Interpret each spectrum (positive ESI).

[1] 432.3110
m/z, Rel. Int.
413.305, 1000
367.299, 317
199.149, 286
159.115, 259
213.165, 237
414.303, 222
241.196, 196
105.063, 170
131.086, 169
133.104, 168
The ion is C26H42NO4+. A better scan would help confirm this. Elutes at 278 s.

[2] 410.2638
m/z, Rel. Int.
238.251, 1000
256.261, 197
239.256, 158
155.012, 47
C19H41NO6P+; most likely C19H40NO6P as [M+H]+. No structure assigned. Confidence 0.80. Elutes at 332 s.
Peak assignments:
- 256.261 = C16H34NO+
- 238.251 = C16H32N+

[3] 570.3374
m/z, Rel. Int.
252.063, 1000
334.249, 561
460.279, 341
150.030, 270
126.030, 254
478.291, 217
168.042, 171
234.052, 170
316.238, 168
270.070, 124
Tentative formulas, best first: C31H49NNaO7+, score 0.11. Elutes at 327 s.

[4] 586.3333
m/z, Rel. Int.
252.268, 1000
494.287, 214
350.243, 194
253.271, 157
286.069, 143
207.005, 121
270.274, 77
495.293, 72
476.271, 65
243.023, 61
Tentative formulas, best first: C26H53NO11P+, score 0.09. Elutes at 327 s.

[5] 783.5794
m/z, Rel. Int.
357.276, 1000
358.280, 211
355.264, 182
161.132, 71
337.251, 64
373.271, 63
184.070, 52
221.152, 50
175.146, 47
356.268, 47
[M+H]+ of C48H78O8; a weak lead is CC(CCC(=O)O)C1CCC2C3C(O)CC4CC(OC(=O)CCC(C)C5CCC6C7C(O)CC8CC(O)CCC8(C)C7CC(O)C56C)CCC4(C)C3CCC12C or something close to it. Confidence 0.51. Elutes at 316 s.
Structure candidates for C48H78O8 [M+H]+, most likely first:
- CC(CCC(=O)O)C1CCC2C3C(O)CC4CC(OC(=O)CCC(C)C5CCC6C7C(O)CC8CC(O)CCC8(C)C7CC(O)C56C)CCC4(C)C3CCC12C, p=0.38
- CC(CCC(=O)OC1CCC2(C)C(C1)CC(O)C1C2CC(O)C2(C)C(C(C)CCC(=O)O)CCC12)C1CCC2C3CCC4CC(O)CCC4(C)C3CC(O)C12C, p=0.10
- CC(CCC(=O)OC1CCC2(C)C(C1)CC(O)C1C2CC(O)C2(C)C(C(C)CCC(=O)O)CCC12)C1CCC2C3C(O)CC4CC(O)CCC4(C)C3CCC12C, p=0.07
- none of these, p=0.45
Peak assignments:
- 373.271 = C24H37O3+
- 357.276 = C24H37O2+
- 355.264 = C24H35O2+
- 337.251 = C24H33O+
- 221.152 = C14H21O2+
- 175.146 = C13H19+
- 161.132 = C12H17+

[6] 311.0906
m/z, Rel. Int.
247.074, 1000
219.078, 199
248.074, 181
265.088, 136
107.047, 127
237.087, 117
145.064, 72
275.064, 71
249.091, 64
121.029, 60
C18H15O5+; most likely C18H14O5 as [M+H]+. No structure assigned. Confidence 0.86. Elutes at 202 s.
Peak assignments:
- 249.091 = C17H13O2+
- 247.074 = C17H11O2+
- 219.078 = C16H11O+
- 145.064 = C10H9O+
- 121.029 = C7H5O2+

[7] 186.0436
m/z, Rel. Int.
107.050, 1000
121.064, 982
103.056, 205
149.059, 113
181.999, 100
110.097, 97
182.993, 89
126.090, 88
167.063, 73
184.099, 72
Low-mass fragments fit 107.050 C7H7O+. Elutes at 170 s.

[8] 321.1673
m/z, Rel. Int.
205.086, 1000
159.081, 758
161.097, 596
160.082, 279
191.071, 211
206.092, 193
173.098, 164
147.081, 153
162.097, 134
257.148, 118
C18H25O5+; most likely C18H24O5 as [M+H]+. No structure assigned. Confidence 0.78. Elutes at 275 s.
Peak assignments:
- 205.086 = C12H13O3+
- 191.071 = C11H11O3+
- 161.097 = C11H13O+
- 159.081 = C11H11O+
- 147.081 = C10H11O+

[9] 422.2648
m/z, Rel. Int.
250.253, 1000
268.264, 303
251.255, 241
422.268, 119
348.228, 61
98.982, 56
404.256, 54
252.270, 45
A weak lead: LPE O-15:2, C20H40NO6P, [M+H]+. Confidence 0.55. Elutes at 330 s.
Peak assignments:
- 422.268 = C20H41NO6P+ precursor
- 404.256 = C20H39NO5P+
- 348.228 = C17H35NO4P+
- 268.264 = C17H34NO+
- 252.270 = C17H34N+
- 250.253 = C17H32N+
- 98.982 = H4O4P+

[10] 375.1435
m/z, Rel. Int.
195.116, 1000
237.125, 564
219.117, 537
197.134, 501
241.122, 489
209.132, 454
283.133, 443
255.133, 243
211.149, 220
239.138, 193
C20H23O7+; most likely C20H22O7 as [M+H]+. No structure assigned. Confidence 0.73. Elutes at 209 s.
Peak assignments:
- 283.133 = C18H19O3+
- 241.122 = C16H17O2+
- 237.125 = C17H17O+
- 219.117 = C17H15+
- 211.149 = C16H19+
- 209.132 = C16H17+
- 197.134 = C15H17+
- 195.116 = C15H15+

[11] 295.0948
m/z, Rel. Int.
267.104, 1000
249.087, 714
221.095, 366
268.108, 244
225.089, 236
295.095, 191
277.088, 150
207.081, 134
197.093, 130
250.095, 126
The ion is C18H15O4+. Another ion of the same compound would help confirm this. Elutes at 214 s.

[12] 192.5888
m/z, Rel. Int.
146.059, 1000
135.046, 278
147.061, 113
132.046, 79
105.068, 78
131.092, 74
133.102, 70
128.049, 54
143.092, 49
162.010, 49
Unknown. Elutes at 156 s.

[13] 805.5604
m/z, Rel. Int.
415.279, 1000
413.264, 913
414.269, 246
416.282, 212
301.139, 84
Best ion formula, uncertain: C48H78NaO8+. Likely class: Steroids and steroid derivatives. Confidence 0.64. Elutes at 316 s.
Structure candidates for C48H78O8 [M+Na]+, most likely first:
- CC(CCC(=O)OC1CCC2(C)C(C1)CC(O)C1C2CC(O)C2(C)C(C(C)CCC(=O)O)CCC12)C1CCC2C3CCC4CC(O)CCC4(C)C3CC(O)C12C, p=0.13
- CC(CCC(=O)OC1CCC2(C)C(C1)CC(O)C1C2CC(O)C2(C)C(C(C)CCC(=O)O)CCC12)C1CCC2C3C(O)CC4CC(O)CCC4(C)C3CCC12C, p=0.11
- none of these, p=0.76
Peak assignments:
- 415.279 = C24H40NaO4+
- 301.139 = C16H22NaO4+

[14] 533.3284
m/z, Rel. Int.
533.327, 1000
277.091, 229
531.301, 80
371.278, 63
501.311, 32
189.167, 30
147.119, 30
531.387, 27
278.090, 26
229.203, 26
Neutral losses: C6H10O5 to 371.278. Elutes at 328 s.

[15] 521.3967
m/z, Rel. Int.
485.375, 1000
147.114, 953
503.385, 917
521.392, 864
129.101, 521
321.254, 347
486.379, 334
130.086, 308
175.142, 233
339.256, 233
Best ion formula, uncertain: C30H53N2O5+. The call may need more than this one scan. Confidence 0.62. Elutes at 242 s.
Peak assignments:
- 521.392 = C30H53N2O5+ precursor
- 503.385 = C30H51N2O4+
- 485.375 = C30H49N2O3+
- 321.254 = C19H33N2O2+
- 175.142 = C8H19N2O2+
- 130.086 = C6H12NO2+
- 129.101 = C6H13N2O+

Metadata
Source given for the study: animalia
MS platform: maXis
Preparation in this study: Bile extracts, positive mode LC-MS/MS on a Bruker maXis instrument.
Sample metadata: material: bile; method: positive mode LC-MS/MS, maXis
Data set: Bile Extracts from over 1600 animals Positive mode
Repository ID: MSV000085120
